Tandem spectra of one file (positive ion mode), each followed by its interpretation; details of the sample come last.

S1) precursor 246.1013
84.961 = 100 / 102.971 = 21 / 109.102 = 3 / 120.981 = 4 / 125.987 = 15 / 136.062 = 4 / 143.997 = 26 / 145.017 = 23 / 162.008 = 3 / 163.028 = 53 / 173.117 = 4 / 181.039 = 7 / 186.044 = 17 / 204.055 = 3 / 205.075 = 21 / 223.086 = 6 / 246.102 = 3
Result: Probably not a sample metabolite as such: calcium adduct ion, CaC9H20NO4+. (p = 0.85). RT 45.6 min. CE 30.

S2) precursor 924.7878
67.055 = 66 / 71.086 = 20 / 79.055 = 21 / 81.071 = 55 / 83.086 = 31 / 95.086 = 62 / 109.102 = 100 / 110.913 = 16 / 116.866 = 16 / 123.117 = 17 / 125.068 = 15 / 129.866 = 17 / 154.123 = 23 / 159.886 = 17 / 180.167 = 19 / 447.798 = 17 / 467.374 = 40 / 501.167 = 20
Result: No annotation. RT 45.7 min. CE 30.

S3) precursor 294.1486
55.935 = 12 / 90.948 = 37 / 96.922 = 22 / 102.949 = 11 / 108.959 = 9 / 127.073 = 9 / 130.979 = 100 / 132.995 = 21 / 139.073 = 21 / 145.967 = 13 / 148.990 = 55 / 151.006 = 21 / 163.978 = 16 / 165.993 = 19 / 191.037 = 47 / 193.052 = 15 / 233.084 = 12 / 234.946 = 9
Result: Probably not a sample metabolite as such: iron adduct ion, FeC12H30O4+. (p = 0.83). RT 45.7 min. CE 30.

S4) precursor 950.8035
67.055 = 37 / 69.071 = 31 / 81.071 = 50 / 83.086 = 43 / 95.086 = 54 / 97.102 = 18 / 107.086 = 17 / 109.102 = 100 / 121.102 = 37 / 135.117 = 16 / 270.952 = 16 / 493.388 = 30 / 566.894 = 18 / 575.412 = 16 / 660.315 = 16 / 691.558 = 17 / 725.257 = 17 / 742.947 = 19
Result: Unassigned. RT 45.7 min. CE 30.

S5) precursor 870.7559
64.939 = 48 / 67.055 = 52 "C5H7+" / 81.071 = 72 "C6H9+" / 87.880 = 52 / 109.102 = 100 "C8H13+" / 121.102 = 85 "C9H13+" / 394.671 = 61
Result: Ion formula probably C55H100NO6+. RT 45.8 min. CE 30.

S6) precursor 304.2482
69.071 = 30 "C5H9+" / 111.117 = 100 "C8H15+ loss of C8H19NO4" / 112.121 = 8 / 199.170 = 6 "C12H23O2+ loss of C4H11NO2"
Result: Likely 2,2,4-Trimethyl-1,3-pentadienol diisobutyrate, CC(C)C(=O)OCC(C)(C)C(OC(=O)C(C)C)C(C)C (C16H30O4, [M+NH4]+). (p = 0.87). RT 45.8 min. CE 30.
Ranked candidates for C16H30O4 [M+NH4]+: 2,2,4-Trimethyl-1,3-pentadienol diisobutyrate, CC(C)C(=O)OCC(C)(C)C(OC(=O)C(C)C)C(C)C (0.87); (3-butanoyloxy-2,2,4-trimethylpentyl) butanoate, CCCC(=O)OCC(C)(C)C(OC(=O)CCC)C(C)C (0.04); something else (0.09)

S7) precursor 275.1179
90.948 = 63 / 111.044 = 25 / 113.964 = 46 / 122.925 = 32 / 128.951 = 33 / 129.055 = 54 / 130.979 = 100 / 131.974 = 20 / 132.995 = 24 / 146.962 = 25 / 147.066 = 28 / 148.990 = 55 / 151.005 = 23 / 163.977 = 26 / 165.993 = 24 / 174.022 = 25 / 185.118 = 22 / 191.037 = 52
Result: Probably not a sample metabolite as such: iron adduct ion, FeC11H25NO3+. (p = 0.91). RT 45.8 min. CE 30.

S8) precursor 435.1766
57.034 = 38 "C3H5O+" / 75.045 = 50 "C3H7O2+" / 79.894 = 18 / 85.034 = 20 / 93.056 = 100 "C3H9O3+" / 95.128 = 18 / 132.045 = 36 "C8H6NO+" / 150.055 = 21 "C8H8NO2+" / 426.518 = 20
Result: Ion formula probably C21H27N2O8+. (p = 0.63). RT 45.8 min. CE 30.
Ranked candidates for C21H26N2O8 [M+H]+: O=C(Nc1ccc(Cc2ccc(NC(=O)OCC(O)CO)cc2)cc1)OCC(O)CO (in silico) (0.18); something else (0.82)

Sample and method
Study organism: Reticulitermes speratus
MS platform: Q Exactive
Sample: organism: Reticulitermes speratus; tissue: Soldier midgut content; isolate: SMC_MT548
